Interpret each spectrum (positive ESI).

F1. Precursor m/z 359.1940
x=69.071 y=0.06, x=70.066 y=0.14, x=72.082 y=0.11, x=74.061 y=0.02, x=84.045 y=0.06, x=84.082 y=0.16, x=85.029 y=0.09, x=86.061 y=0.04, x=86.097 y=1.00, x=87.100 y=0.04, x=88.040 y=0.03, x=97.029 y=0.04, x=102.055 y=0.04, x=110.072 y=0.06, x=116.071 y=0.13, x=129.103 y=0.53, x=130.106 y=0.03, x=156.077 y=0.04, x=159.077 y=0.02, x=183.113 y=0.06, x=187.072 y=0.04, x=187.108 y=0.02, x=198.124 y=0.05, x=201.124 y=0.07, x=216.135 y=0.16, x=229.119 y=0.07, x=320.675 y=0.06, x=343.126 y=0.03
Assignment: Small ions: 116.071 C5H10NO2+, 110.072 C5H8N3+, 86.097 C5H12N+, 85.029 C4H5O2+, 84.082 C5H10N+, 84.045 C4H6NO+, 72.082 C4H10N+, 70.066 C4H8N+, 69.071 C5H9+. Retention 409 s.

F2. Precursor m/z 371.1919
x=56.050 y=0.08 <C3H6N+>, x=69.071 y=0.09 <C5H9+>, x=70.066 y=0.22 <C4H8N+>, x=72.082 y=0.18 <C4H10N+>, x=73.048 y=0.43, x=84.045 y=0.63 <C4H6NO+>, x=84.081 y=0.51 <C5H10N+>, x=86.097 y=1.00 <C5H12N+>, x=91.058 y=0.51, x=101.072 y=0.10 <C4H9N2O+>, x=102.055 y=0.33 <C4H8NO2+>, x=110.072 y=0.48 <C5H8N3+>, x=116.071 y=0.15 <C5H10NO2+>, x=129.103 y=0.34 <C6H13N2O+>, x=130.050 y=0.08 <C5H8NO3+>, x=143.118 y=0.17 <C7H15N2O+>, x=156.077 y=0.07 <C6H10N3O2+>, x=220.120 y=0.08 <C9H18NO5+>, x=221.104 y=0.14, x=222.125 y=0.08 <C11H16N3O2+>, x=240.134 y=0.09 <C11H18N3O3+>, x=248.114 y=0.12 <C10H18NO6+>, x=249.098 y=0.27, x=255.146 y=0.21 <C11H19N4O3+>, x=285.010 y=0.56, x=355.070 y=0.16, x=365.194 y=0.09, x=366.177 y=0.17
Assignment: Best ion formula, uncertain: C16H27N4O6+. This spectrum alone may not be enough to confirm it. Retention 410 s.

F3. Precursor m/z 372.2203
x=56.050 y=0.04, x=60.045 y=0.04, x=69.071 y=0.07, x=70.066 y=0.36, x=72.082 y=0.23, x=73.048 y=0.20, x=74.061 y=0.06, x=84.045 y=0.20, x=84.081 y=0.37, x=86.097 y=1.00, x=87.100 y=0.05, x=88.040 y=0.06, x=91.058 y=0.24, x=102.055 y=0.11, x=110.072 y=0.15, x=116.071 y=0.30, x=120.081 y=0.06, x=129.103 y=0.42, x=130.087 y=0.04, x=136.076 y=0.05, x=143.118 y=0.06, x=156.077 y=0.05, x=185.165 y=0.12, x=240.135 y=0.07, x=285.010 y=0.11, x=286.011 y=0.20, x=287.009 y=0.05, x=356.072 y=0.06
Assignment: Small ions: 120.081 C8H10N+, 116.071 C5H10NO2+, 102.055 C4H8NO2+, 88.040 C3H6NO2+, 86.097 C5H12N+, 84.081 C5H10N+, 84.045 C4H6NO+, 74.061 C3H8NO+, 72.082 C4H10N+, 70.066 C4H8N+, 69.071 C5H9+. Retention 411 s.

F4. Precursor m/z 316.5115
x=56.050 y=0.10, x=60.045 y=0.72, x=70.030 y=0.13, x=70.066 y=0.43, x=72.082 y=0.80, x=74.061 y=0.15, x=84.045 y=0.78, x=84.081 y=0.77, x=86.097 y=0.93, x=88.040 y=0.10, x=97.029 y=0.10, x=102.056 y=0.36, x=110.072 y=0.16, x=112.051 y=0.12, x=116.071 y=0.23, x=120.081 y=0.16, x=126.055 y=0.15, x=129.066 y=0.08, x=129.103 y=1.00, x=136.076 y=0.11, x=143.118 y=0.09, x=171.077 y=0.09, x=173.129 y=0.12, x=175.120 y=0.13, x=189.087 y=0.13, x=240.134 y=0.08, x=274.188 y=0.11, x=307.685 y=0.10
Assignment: Small ions: 116.071 C5H10NO2+, 112.051 C4H6N3O+, 102.056 C4H8NO2+, 97.029 C5H5O2+, 88.040 C3H6NO2+, 86.097 C5H12N+, 84.081 C5H10N+, 84.045 C4H6NO+, 74.061 C3H8NO+, 72.082 C4H10N+, 70.066 C4H8N+, 70.030 C3H4NO+, 60.045 C2H6NO+, 56.050 C3H6N+. Retention 416 s.

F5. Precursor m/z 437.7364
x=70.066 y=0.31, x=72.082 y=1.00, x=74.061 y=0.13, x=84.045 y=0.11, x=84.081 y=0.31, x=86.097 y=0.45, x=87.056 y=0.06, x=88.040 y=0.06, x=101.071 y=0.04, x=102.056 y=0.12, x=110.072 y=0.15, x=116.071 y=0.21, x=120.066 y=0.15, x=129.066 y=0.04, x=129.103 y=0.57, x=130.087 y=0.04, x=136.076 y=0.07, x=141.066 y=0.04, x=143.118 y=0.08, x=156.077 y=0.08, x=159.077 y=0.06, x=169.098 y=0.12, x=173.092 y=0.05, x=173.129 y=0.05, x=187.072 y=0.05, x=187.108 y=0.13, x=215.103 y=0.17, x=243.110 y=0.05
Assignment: Small ions: 173.092 C7H13N2O3+, 159.077 C6H11N2O3+, 156.077 C6H10N3O2+, 120.066 C4H10NO3+, 116.071 C5H10NO2+, 110.072 C5H8N3+, 102.056 C4H8NO2+, 88.040 C3H6NO2+, 87.056 C3H7N2O+, 86.097 C5H12N+, 84.081 C5H10N+, 84.045 C4H6NO+, 74.061 C3H8NO+, 72.082 C4H10N+, 70.066 C4H8N+. Retention 419 s.

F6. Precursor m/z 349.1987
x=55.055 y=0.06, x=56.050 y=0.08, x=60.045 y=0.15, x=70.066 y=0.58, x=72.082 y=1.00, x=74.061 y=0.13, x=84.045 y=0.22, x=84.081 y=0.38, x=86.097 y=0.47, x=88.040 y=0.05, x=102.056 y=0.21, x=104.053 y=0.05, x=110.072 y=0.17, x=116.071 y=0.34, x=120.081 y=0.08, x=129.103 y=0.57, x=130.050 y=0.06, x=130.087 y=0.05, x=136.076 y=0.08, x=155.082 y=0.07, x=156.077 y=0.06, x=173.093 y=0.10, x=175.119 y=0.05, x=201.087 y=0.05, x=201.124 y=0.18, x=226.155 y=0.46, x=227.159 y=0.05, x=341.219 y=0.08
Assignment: Tentative formulas, best first: C16H25N6O3+, score 0.14. Small ions: 173.093 C7H13N2O3+, 156.077 C6H10N3O2+, 130.050 C5H8NO3+, 120.081 C8H10N+, 116.071 C5H10NO2+, 110.072 C5H8N3+, 102.056 C4H8NO2+, 88.040 C3H6NO2+, 86.097 C5H12N+, 84.081 C5H10N+, 84.045 C4H6NO+, 74.061 C3H8NO+, 72.082 C4H10N+, 70.066 C4H8N+, 60.045 C2H6NO+, 56.050 C3H6N+, 55.055 C4H7+. Retention 421 s.

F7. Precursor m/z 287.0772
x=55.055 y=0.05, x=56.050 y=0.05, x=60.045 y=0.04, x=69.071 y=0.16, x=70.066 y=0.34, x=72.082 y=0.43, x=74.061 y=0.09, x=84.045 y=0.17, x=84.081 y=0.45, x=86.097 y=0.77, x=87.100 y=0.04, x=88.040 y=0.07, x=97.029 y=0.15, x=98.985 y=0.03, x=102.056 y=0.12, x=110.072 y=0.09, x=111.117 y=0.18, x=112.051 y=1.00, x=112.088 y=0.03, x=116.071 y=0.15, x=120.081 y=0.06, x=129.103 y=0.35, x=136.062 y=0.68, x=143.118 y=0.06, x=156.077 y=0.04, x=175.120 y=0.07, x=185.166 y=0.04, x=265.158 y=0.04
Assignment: Small ions: 116.071 C5H10NO2+, 112.051 C4H6N3O+, 110.072 C5H8N3+, 102.056 C4H8NO2+, 97.029 C5H5O2+, 88.040 C3H6NO2+, 86.097 C5H12N+, 84.081 C5H10N+, 84.045 C4H6NO+, 74.061 C3H8NO+, 72.082 C4H10N+, 70.066 C4H8N+, 69.071 C5H9+. Retention 421 s.

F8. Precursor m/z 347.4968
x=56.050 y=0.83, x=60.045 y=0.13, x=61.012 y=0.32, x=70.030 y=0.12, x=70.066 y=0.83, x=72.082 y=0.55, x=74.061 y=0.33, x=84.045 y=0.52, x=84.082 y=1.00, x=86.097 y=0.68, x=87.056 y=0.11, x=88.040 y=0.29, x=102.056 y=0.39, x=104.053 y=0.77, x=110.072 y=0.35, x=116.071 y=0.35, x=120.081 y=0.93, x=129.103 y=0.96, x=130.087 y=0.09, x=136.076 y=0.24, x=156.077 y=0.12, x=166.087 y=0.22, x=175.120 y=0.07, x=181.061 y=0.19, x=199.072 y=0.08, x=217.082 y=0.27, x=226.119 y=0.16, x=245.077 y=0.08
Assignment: Small ions: 120.081 C8H10N+, 116.071 C5H10NO2+, 102.056 C4H8NO2+, 88.040 C3H6NO2+, 87.056 C3H7N2O+, 86.097 C5H12N+, 84.082 C5H10N+, 84.045 C4H6NO+, 74.061 C3H8NO+, 72.082 C4H10N+, 70.066 C4H8N+, 70.030 C3H4NO+, 60.045 C2H6NO+, 56.050 C3H6N+. Retention 423 s.

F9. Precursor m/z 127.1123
x=55.055 y=0.10 <C4H7+ (C4H8O lost)>, x=57.034 y=0.19 <C3H5O+ (C5H10 lost)>, x=57.071 y=0.19 <C4H9+ (C4H6O lost)>, x=67.055 y=0.44 <C5H7+ (C3H8O lost)>, x=67.936 y=0.09, x=69.034 y=0.07 <C4H5O+ (C4H10 lost)>, x=69.071 y=0.19 <C5H9+ (C3H6O lost)>, x=71.050 y=0.27 <C4H7O+ (C4H8 lost)>, x=71.086 y=0.06 <C5H11+ (C3H4O lost)>, x=79.055 y=0.20 <C6H7+ (C2H8O lost)>, x=81.034 y=0.15, x=81.071 y=1.00 <C6H9+ (C2H6O lost)>, x=82.066 y=0.06, x=83.050 y=0.16 <C5H7O+ (C3H8 lost)>, x=83.086 y=0.06 <C6H11+ (C2H4O lost)>, x=85.029 y=0.08, x=85.065 y=0.42 <C5H9O+ (C3H6 lost)>, x=90.941 y=0.13, x=97.029 y=0.06, x=99.004 y=0.07, x=99.045 y=0.07, x=99.081 y=0.12 <C6H11O+ (C2H4 lost)>, x=108.952 y=0.08, x=109.029 y=0.27, x=109.065 y=0.38, x=109.102 y=0.82 <C8H13+ (H2O lost)>, x=110.024 y=0.18, x=127.112 y=0.11 <C8H15O+ precursor>
Assignment: Ion C8H15O+, likely [M+H]+ of C8H14O; structure open. Retention 423 s.

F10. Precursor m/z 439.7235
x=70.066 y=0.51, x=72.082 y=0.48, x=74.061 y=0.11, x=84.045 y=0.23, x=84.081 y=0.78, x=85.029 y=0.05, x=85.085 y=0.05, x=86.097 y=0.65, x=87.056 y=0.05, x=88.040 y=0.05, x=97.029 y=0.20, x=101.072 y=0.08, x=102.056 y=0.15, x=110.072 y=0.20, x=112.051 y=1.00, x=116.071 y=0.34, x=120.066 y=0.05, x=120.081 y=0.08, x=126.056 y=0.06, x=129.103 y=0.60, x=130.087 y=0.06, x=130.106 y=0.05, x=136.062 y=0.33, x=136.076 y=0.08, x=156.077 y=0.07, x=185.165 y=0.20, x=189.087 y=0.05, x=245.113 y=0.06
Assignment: Small ions: 156.077 C6H10N3O2+, 126.056 C6H8NO2+, 120.081 C8H10N+, 116.071 C5H10NO2+, 112.051 C4H6N3O+, 110.072 C5H8N3+, 102.056 C4H8NO2+, 101.072 C4H9N2O+, 97.029 C5H5O2+, 88.040 C3H6NO2+, 87.056 C3H7N2O+, 86.097 C5H12N+, 84.081 C5H10N+, 84.045 C4H6NO+, 74.061 C3H8NO+, 72.082 C4H10N+, 70.066 C4H8N+. Retention 424 s.

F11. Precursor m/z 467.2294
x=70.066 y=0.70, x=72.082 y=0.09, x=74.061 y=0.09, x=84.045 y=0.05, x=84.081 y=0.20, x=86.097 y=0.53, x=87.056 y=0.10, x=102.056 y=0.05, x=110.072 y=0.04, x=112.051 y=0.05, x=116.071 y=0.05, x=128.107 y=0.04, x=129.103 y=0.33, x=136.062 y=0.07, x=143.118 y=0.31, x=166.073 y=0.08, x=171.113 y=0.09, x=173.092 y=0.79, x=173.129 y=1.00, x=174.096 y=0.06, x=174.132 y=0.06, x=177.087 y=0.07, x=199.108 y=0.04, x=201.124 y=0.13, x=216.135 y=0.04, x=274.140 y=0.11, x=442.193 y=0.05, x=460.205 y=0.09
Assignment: Tentative formulas, best first: C25H31N4O5+, score 0.32. Small ions: 173.092 C7H13N2O3+, 112.051 C4H6N3O+, 102.056 C4H8NO2+, 87.056 C3H7N2O+, 86.097 C5H12N+, 84.081 C5H10N+, 74.061 C3H8NO+, 72.082 C4H10N+, 70.066 C4H8N+. Retention 424 s.

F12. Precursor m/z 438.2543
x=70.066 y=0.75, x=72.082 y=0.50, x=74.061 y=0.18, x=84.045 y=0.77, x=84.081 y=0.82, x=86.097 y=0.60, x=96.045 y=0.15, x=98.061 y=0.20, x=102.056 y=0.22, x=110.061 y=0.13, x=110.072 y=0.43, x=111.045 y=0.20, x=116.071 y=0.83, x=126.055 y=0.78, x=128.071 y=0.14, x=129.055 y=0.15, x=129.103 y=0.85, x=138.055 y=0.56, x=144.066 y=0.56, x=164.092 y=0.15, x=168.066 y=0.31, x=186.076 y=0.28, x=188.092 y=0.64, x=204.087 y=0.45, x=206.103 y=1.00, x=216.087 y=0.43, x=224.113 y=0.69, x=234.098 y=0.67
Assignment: Small ions: 144.066 C6H10NO3+, 116.071 C5H10NO2+, 111.045 C6H7O2+, 110.072 C5H8N3+, 110.061 C6H8NO+, 102.056 C4H8NO2+, 98.061 C5H8NO+, 96.045 C5H6NO+, 86.097 C5H12N+, 84.081 C5H10N+, 84.045 C4H6NO+, 74.061 C3H8NO+, 72.082 C4H10N+, 70.066 C4H8N+. Retention 426 s.

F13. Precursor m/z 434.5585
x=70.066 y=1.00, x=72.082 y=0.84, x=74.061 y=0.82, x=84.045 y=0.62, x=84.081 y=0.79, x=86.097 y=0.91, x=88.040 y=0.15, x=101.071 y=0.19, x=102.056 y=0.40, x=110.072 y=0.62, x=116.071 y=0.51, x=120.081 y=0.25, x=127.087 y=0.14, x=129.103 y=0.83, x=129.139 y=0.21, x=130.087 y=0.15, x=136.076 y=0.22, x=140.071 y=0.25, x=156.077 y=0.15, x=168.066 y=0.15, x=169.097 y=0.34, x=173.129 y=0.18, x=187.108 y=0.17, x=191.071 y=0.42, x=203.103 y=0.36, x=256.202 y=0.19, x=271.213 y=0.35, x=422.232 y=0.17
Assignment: Small ions: 156.077 C6H10N3O2+, 129.139 C7H17N2+, 120.081 C8H10N+, 116.071 C5H10NO2+, 110.072 C5H8N3+, 102.056 C4H8NO2+, 101.071 C4H9N2O+, 88.040 C3H6NO2+, 86.097 C5H12N+, 84.081 C5H10N+, 84.045 C4H6NO+, 74.061 C3H8NO+, 72.082 C4H10N+, 70.066 C4H8N+. Retention 426 s.

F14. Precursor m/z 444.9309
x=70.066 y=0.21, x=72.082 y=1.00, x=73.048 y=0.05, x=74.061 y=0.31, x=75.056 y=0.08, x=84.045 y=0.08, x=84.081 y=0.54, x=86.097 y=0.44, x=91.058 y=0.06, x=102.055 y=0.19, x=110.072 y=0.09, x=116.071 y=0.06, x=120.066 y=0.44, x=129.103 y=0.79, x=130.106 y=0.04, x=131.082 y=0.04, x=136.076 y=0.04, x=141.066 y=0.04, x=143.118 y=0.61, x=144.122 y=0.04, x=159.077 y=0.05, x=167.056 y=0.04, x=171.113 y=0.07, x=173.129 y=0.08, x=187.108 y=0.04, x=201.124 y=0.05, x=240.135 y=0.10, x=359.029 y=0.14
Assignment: Small ions: 120.066 C4H10NO3+, 116.071 C5H10NO2+, 110.072 C5H8N3+, 102.055 C4H8NO2+, 86.097 C5H12N+, 84.081 C5H10N+, 84.045 C4H6NO+, 75.056 C2H7N2O+, 74.061 C3H8NO+, 72.082 C4H10N+, 70.066 C4H8N+. Retention 427 s.

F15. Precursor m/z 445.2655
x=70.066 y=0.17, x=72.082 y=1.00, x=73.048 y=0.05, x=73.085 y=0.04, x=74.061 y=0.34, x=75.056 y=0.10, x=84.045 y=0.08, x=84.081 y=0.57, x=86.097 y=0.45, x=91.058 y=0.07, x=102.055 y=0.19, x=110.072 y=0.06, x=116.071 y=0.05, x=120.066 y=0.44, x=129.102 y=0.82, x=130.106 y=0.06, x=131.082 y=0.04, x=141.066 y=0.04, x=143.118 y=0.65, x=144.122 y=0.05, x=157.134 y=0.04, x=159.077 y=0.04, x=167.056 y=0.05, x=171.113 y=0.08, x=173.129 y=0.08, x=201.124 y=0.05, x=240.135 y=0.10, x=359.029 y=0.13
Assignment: Tentative formulas, best first: C20H37N4O7+, score 0.13. Small ions: 120.066 C4H10NO3+, 116.071 C5H10NO2+, 110.072 C5H8N3+, 102.055 C4H8NO2+, 86.097 C5H12N+, 84.081 C5H10N+, 84.045 C4H6NO+, 75.056 C2H7N2O+, 74.061 C3H8NO+, 72.082 C4H10N+, 70.066 C4H8N+. Retention 427 s.

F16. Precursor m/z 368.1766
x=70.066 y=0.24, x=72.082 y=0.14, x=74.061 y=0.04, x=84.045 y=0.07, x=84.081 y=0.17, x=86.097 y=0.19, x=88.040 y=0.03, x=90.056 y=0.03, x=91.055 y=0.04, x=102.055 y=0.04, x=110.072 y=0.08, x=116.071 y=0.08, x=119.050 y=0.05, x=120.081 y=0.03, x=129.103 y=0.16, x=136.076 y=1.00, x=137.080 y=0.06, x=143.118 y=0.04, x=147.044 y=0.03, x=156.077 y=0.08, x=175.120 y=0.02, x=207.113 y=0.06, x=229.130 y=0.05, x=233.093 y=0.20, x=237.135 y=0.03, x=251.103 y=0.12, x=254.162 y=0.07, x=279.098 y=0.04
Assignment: Small ions: 156.077 C6H10N3O2+, 116.071 C5H10NO2+, 110.072 C5H8N3+, 86.097 C5H12N+, 84.081 C5H10N+, 84.045 C4H6NO+, 72.082 C4H10N+, 70.066 C4H8N+. Retention 429 s.

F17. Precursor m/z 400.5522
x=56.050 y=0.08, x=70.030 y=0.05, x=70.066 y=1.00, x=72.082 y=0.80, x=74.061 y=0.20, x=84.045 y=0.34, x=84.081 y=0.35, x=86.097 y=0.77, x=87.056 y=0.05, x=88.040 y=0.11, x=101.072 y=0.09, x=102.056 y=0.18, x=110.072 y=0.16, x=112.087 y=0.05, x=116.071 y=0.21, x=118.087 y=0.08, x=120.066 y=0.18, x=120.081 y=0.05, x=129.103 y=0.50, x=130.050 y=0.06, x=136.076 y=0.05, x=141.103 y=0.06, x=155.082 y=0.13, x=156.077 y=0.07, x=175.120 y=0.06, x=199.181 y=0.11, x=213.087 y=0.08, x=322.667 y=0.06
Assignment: Small ions: 156.077 C6H10N3O2+, 130.050 C5H8NO3+, 120.081 C8H10N+, 120.066 C4H10NO3+, 118.087 C5H12NO2+, 116.071 C5H10NO2+, 112.087 C5H10N3+, 110.072 C5H8N3+, 102.056 C4H8NO2+, 101.072 C4H9N2O+, 88.040 C3H6NO2+, 86.097 C5H12N+, 84.081 C5H10N+, 84.045 C4H6NO+, 74.061 C3H8NO+, 72.082 C4H10N+, 70.066 C4H8N+, 56.050 C3H6N+. Retention 432 s.

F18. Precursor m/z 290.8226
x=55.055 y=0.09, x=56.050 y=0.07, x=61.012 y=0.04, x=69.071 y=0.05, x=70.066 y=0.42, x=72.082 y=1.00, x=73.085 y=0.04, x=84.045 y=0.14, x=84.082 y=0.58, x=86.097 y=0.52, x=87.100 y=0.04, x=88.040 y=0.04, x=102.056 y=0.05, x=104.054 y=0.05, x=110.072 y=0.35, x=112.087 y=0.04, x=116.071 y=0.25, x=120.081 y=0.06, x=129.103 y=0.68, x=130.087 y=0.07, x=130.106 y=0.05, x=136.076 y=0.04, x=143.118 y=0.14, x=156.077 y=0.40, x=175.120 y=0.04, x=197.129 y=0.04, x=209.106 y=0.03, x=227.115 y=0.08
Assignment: Small ions: 86.097 C5H12N+, 84.082 C5H10N+, 84.045 C4H6NO+, 72.082 C4H10N+, 70.066 C4H8N+, 56.050 C3H6N+, 55.055 C4H7+. Retention 432 s.

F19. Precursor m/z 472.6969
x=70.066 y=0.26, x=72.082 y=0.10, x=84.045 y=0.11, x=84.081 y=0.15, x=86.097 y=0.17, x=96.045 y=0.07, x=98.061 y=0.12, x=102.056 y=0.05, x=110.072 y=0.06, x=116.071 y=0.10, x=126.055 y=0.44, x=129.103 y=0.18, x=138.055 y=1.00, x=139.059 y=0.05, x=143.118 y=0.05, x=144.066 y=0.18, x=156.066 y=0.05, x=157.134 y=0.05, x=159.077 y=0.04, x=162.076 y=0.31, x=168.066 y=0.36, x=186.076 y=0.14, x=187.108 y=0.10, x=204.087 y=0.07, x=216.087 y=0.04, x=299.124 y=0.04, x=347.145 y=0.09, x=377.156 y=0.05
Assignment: Small ions: 144.066 C6H10NO3+, 116.071 C5H10NO2+, 110.072 C5H8N3+, 102.056 C4H8NO2+, 98.061 C5H8NO+, 96.045 C5H6NO+, 86.097 C5H12N+, 84.081 C5H10N+, 84.045 C4H6NO+, 72.082 C4H10N+, 70.066 C4H8N+. Retention 433 s.

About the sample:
Sample origin: Mus musculus
Acquired on: Q-Exactive
Preparation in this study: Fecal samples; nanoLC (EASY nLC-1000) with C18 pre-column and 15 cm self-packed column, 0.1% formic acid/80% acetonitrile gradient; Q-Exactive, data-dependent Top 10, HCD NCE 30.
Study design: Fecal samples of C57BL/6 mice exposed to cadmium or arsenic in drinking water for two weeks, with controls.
Medium: drinking water
Material: feces
Time: 2 weeks exposure
Method: nanoLC Q-Exactive positive DDA
Strain: C57BL/6
Dataset: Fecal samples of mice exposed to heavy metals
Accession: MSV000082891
